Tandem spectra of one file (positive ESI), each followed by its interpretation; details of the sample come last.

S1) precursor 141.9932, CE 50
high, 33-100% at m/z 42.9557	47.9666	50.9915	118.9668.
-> Likely inorganic or metal-containing ion. (p = 0.65) The spectrum may be mixed. Elutes at 726 s.

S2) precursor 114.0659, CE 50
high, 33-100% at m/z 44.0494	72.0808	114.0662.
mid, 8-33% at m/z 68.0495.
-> Likely formula C4H7N3O ([M+H]+, ion C4H8N3O+). (p = 0.86) The spectrum may be mixed. Elutes at 727 s.
Ranked candidates for C4H7N3O [M+H]+: Creatinine, CN1CC(=O)NC1=N, p=0.26; other, p=0.74
Assigned peaks: 114.0662: precursor; 44.0494: C2H6N+ (loss of C2H2N2O)

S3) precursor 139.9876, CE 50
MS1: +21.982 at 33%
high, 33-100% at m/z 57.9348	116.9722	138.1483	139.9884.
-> Likely inorganic or metal-containing ion. A better scan would help confirm this. (p = 0.78). Elutes at 727 s.

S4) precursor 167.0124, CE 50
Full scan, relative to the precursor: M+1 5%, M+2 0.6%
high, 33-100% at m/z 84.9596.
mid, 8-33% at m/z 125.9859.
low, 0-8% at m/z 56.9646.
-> Probably not a sample metabolite as such: calcium adduct ion, CaC5H7N2O2+. A better scan would help confirm this. (p = 0.87). Elutes at 728 s.

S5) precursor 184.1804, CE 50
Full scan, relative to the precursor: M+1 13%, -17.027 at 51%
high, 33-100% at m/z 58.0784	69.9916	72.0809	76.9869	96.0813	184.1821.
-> Tentative composition C10H22N3+. (p = 0.59). Elutes at 728 s.
Assigned peaks: 184.1821: precursor; 96.0813: C6H10N+ (loss of C4H12N2); 72.0809: C4H10N+

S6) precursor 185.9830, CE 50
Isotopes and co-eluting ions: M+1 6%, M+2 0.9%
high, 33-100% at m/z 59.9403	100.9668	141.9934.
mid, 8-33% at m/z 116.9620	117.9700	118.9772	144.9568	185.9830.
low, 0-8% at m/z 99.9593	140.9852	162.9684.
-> Likely inorganic or metal-containing ion. (p = 0.80). Elutes at 729 s.

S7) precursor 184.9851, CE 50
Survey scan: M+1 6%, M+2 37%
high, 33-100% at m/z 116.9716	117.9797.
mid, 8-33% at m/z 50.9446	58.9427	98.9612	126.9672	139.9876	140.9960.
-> Likely inorganic or metal-containing ion. (p = 0.80). Elutes at 729 s.

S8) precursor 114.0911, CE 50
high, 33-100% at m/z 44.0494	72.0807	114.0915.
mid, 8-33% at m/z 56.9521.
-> Likely formula C6H11NO ([M+H]+, ion C6H12NO+). (p = 0.73) The spectrum may be mixed. Elutes at 729 s.
Ranked candidates for C6H11NO [M+H]+: 1-(2,3-dimethylaziridin-1-yl)ethanone, CC(=O)N1C(C)C1C, p=0.09; 1-(2,2-dimethylaziridin-1-yl)ethanone, CC(=O)N1CC1(C)C, p=0.05; N-acetylpyrrolidine, CC(=O)N1CCCC1, p=0.04; other, p=0.82
Assigned peaks: 114.0915: precursor; 72.0807: C4H10N+ (loss of C2H2O); 44.0494: C2H6N+ (loss of C4H6O)

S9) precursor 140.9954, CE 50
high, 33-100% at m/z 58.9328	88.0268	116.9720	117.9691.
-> Likely inorganic or metal-containing ion. (p = 0.80) The spectrum may be mixed. Elutes at 730 s.

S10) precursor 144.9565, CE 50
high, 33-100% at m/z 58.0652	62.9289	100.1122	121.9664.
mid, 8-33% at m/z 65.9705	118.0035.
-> Likely inorganic or metal-containing ion. (p = 0.80). Elutes at 730 s.

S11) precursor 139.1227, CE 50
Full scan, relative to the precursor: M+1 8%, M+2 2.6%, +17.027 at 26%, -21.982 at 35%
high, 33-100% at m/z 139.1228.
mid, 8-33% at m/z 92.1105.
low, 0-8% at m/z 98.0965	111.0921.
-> Composition C8H15N2+; not identified further. (p = 0.99). Elutes at 730 s.
Assigned peaks: 139.1228: precursor; 111.0921: C6H11N2+ (loss of C2H4); 98.0965: C6H12N+ (loss of C2H3N)

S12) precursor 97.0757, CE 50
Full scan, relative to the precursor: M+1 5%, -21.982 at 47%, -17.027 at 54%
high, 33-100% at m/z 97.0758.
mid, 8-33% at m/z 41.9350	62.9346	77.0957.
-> Tentative composition C5H9N2+. Possibly formed in the source. Elutes at 732 s.

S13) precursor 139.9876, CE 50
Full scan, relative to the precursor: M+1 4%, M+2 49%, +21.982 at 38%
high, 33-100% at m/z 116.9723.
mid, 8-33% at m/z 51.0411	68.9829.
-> Likely inorganic or metal-containing ion. A better scan would help confirm this. (p = 0.78). Elutes at 733 s.

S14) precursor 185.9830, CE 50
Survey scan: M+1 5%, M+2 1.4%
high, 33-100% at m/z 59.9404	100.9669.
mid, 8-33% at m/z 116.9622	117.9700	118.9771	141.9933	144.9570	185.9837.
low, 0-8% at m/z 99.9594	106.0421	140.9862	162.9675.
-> Likely inorganic or metal-containing ion. (p = 0.80). Elutes at 733 s.

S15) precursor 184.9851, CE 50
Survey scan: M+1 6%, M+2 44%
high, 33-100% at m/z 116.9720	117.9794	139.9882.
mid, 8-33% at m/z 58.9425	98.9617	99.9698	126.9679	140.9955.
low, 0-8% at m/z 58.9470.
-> Likely inorganic or metal-containing ion. (p = 0.80). Elutes at 733 s.

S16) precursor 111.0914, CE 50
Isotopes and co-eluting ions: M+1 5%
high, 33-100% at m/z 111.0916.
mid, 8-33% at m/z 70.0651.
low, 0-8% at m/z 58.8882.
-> Composition C6H11N2+; not identified further. A better scan would help confirm this. (p = 0.97). Elutes at 733 s.
Assigned peaks: 111.0916: precursor; 70.0651: C4H8N+ (loss of C2H3N)

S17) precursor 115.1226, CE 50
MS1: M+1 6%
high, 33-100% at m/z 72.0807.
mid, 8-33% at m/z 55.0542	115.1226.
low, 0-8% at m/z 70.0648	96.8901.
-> Likely formula C6H14N2 ([M+H]+, ion C6H15N2+). (p = 0.74). Elutes at 734 s.
Ranked candidates for C6H14N2 [M+H]+: 2,4,5-trimethylimidazolidine, CC1NC(C)C(C)N1, p=0.05; 2-methyl-1,3-diazepane, CC1NCCCCN1, p=0.04; N'-ethenylbutane-1,4-diamine, C=CNCCCCN, p=0.04; 2-(aziridin-1-yl)-2-methylpropan-1-amine, CC(C)(CN)N1CC1, p=0.03; other, p=0.84
Assigned peaks: 115.1226: precursor; 72.0807: C4H10N+ (loss of C2H5N); 70.0648: C4H8N+ (loss of C2H7N); 55.0542: C4H7+ (loss of C2H8N2)

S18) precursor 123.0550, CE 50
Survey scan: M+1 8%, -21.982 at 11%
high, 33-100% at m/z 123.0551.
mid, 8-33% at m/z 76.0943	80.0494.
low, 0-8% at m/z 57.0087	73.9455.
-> Likely formula C6H6N2O ([M+H]+, ion C6H7N2O+). (p = 0.75). Elutes at 734 s.
Ranked candidates for C6H6N2O [M+H]+: Nicotinamide, NC(=O)c1cccnc1, p=0.32; Isonicotinamide, NC(=O)c1ccncc1, p=0.11; 4H-pyrrolo[1,2-e][1,2,5]oxadiazine, C1=NOc2cccn2C1, p=0.07; other, p=0.50
Assigned peaks: 123.0551: precursor; 80.0494: C5H6N+ (loss of HNCO)

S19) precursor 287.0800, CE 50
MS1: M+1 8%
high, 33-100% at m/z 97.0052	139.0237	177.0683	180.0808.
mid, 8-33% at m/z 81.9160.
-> Likely formula C9H20O6P2 ([M+H]+, ion C9H21O6P2+). A better scan would help confirm this. (p = 0.77). Elutes at 734 s.
Ranked candidates for C9H20O6P2 [M+H]+: CCC1(COP(C)(=O)OC)COP(C)(=O)OC1, p=0.38; other, p=0.62
Assigned peaks: 177.0683: C7H14O3P+; 97.0052: CH6O3P+

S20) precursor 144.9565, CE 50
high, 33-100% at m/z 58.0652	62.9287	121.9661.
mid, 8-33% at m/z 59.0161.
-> Likely inorganic or metal-containing ion. A better scan would help confirm this. (p = 0.78). Elutes at 735 s.

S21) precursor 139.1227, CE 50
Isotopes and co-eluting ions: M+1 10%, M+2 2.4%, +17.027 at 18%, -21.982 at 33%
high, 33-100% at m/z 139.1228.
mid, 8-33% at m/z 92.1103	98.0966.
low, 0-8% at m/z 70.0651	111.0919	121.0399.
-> Composition C8H15N2+; not identified further. (p = 0.99). Elutes at 735 s.
Assigned peaks: 139.1228: precursor; 111.0919: C6H11N2+ (loss of C2H4); 98.0966: C6H12N+ (loss of C2H3N); 70.0651: C4H8N+ (loss of C4H7N)

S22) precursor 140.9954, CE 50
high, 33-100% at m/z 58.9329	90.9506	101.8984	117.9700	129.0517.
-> Likely inorganic or metal-containing ion. (p = 0.65). Elutes at 735 s.

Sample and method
MS platform: Thermo Orbitrap Exploris 240
Run details: run type: blank
Dataset: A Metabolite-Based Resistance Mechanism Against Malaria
